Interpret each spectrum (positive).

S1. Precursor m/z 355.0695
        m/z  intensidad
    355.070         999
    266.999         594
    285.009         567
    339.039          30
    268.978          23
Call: Reads as siloxane background ion. It comes off at 620 s.

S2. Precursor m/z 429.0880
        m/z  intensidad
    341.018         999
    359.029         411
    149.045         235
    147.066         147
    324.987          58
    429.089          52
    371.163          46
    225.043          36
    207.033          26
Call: Reads as siloxane background ion. It comes off at 625 s.

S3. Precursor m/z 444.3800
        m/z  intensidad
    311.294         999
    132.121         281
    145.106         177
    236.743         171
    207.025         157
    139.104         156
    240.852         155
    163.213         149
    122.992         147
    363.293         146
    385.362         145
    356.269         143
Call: Reads as siloxane background ion. This scan alone may not settle the call. It comes off at 627 s.

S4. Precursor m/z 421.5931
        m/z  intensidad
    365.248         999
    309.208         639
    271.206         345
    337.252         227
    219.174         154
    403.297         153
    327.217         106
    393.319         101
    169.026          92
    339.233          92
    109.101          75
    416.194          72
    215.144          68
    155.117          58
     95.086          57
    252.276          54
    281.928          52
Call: Fragments with one fitting formula: 109.101 C8H13+, 95.086 C7H11+. It comes off at 638 s.

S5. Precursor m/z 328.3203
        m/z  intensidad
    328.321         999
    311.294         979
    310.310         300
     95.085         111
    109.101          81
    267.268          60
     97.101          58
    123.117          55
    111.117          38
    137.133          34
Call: Likely NAE 18:0, CCCCCCCCCCCCCCCCCC(=O)NCCO or a close isomer (C20H41NO2, [M+H]+). Likely class: Organonitrogen compounds. It comes off at 648 s.
Structure candidates for C20H41NO2 [M+H]+, most likely first: NAE 18:0, CCCCCCCCCCCCCCCCCC(=O)NCCO 0.70 | none of these 0.30
Peak formulas, by exact mass: 95.085 C7H11+ | 97.101 C7H13+ | 109.101 C8H13+ | 123.117 C9H15+ | 267.268 C18H35O+ (C2H7NO lost) | 310.310 C20H40NO+ (H2O lost) | 311.294 C20H39O2+ (NH3 lost) | 328.321 C20H42NO2+ precursor

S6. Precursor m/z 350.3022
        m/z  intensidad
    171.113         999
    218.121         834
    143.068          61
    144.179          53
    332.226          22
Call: Tentative composition C20H41NNaO2+. This ion alone may not settle the call. It comes off at 649 s.

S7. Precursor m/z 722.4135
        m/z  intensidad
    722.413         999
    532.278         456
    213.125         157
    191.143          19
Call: [M+Na]+ of C42H57N3O6; best candidate, uncertain: Antioxidant TH-1790, Cc1cc(C(C)(C)C)c(O)c(C)c1Cn1c(=O)n(Cc2c(C)cc(C(C)(C)C)c(O)c2C)c(=O)n(Cc2c(C)cc(C(C)(C)C)c(O)c2C)c1=O. Likely class: Benzene and substituted derivatives. It comes off at 653 s.
Structure candidates for C42H57N3O6 [M+Na]+, most likely first: Antioxidant TH-1790, Cc1cc(C(C)(C)C)c(O)c(C)c1Cn1c(=O)n(Cc2c(C)cc(C(C)(C)C)c(O)c2C)c(=O)n(Cc2c(C)cc(C(C)(C)C)c(O)c2C)c1=O 0.57 | CCc1cc(Cn2c(=O)n(Cc3cc(CC)c(O)c(C(C)(C)C)c3)c(=O)n(Cc3cc(CC)c(O)c(C(C)(C)C)c3)c2=O)cc(C(C)(C)C)c1O 0.04 | CC(C)c1cc(Cn2c(=O)n(Cc3cc(C(C)C)c(O)c(C(C)C)c3)c(=O)n(Cc3cc(C(C)C)c(O)c(C(C)C)c3)c2=O)cc(C(C)C)c1O 0.04 | none of these 0.35
Peak formulas, by exact mass: 191.143 C13H19O+ | 213.125 C13H18NaO+ | 532.278 C29H39N3NaO5+ (C13H18O lost) | 722.413 C42H57N3NaO6+ precursor

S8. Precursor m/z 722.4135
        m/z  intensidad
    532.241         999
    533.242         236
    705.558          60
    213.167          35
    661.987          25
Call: [M+Na]+ of C42H57N3O6; best candidate, uncertain: Antioxidant TH-1790, Cc1cc(C(C)(C)C)c(O)c(C)c1Cn1c(=O)n(Cc2c(C)cc(C(C)(C)C)c(O)c2C)c(=O)n(Cc2c(C)cc(C(C)(C)C)c(O)c2C)c1=O. Likely class: Benzene and substituted derivatives. This scan alone may not settle the call. It comes off at 654 s.
Structure candidates for C42H57N3O6 [M+Na]+, most likely first: Antioxidant TH-1790, Cc1cc(C(C)(C)C)c(O)c(C)c1Cn1c(=O)n(Cc2c(C)cc(C(C)(C)C)c(O)c2C)c(=O)n(Cc2c(C)cc(C(C)(C)C)c(O)c2C)c1=O 0.53 | CCc1cc(Cn2c(=O)n(Cc3cc(CC)c(O)c(C(C)(C)C)c3)c(=O)n(Cc3cc(CC)c(O)c(C(C)(C)C)c3)c2=O)cc(C(C)(C)C)c1O 0.03 | CC(C)c1cc(Cn2c(=O)n(Cc3cc(C(C)C)c(O)c(C(C)C)c3)c(=O)n(Cc3cc(C(C)C)c(O)c(C(C)C)c3)c2=O)cc(C(C)C)c1O 0.03 | none of these 0.41
Peak formulas, by exact mass: 532.241 C28H35N3NaO6+ (C14H22 lost)

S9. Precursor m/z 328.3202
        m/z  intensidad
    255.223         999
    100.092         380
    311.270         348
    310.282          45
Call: Composition C20H42NO2+; not identified further. Much of the strong signal is not assigned to this ion. It comes off at 660 s.

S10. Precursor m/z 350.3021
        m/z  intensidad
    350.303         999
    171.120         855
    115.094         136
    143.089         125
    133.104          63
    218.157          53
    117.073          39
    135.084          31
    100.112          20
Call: Tentative composition C20H41NNaO2+. This ion alone may not settle the call. Much of the strong signal is not assigned to this ion. It comes off at 660 s.

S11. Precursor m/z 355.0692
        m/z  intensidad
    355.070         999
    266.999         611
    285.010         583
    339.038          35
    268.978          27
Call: Reads as siloxane background ion. It comes off at 672 s.

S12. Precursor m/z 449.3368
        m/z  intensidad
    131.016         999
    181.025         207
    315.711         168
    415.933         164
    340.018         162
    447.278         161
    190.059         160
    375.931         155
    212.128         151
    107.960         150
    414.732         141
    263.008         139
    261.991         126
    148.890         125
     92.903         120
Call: Tentative composition C26H45N2O4+. This scan alone may not settle the call. Much of the strong signal is not assigned to this ion. It comes off at 679 s.

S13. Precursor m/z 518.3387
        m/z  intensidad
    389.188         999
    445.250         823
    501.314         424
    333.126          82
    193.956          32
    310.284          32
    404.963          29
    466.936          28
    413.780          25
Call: Tentative composition C30H49NO4P+. This ion alone may not settle the call. It comes off at 682 s.
Peak formulas, by exact mass: 333.126 C18H22O4P+ (C12H27N lost) | 389.188 C22H30O4P+ (C8H19N lost) | 445.250 C26H38O4P+ (C4H11N lost) | 501.314 C30H46O4P+ (NH3 lost)

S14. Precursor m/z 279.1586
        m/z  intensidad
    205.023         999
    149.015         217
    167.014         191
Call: Composition C16H23O4+; not identified further. This scan alone may not settle the call. Much of the strong signal is not assigned to this ion. It comes off at 699 s.

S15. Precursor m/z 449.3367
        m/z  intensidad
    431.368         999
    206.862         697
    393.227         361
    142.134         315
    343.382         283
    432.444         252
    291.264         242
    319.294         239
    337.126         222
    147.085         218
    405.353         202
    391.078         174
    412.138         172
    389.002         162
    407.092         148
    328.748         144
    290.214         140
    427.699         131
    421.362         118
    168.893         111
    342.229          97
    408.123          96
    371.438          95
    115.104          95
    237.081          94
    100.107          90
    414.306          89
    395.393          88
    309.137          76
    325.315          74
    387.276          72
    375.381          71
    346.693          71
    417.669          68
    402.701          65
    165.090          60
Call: Tentative composition C26H45N2O4+. This scan alone may not settle the call. It comes off at 700 s.

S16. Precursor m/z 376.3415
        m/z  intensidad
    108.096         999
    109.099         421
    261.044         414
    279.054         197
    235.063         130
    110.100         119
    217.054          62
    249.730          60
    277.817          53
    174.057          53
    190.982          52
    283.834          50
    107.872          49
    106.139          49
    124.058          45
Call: Tentative composition C21H46NO4+. This ion alone may not settle the call. Much of the strong signal is not assigned to this ion. It comes off at 708 s.

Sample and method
Mass spectrometer: LTQ Velos ETD
This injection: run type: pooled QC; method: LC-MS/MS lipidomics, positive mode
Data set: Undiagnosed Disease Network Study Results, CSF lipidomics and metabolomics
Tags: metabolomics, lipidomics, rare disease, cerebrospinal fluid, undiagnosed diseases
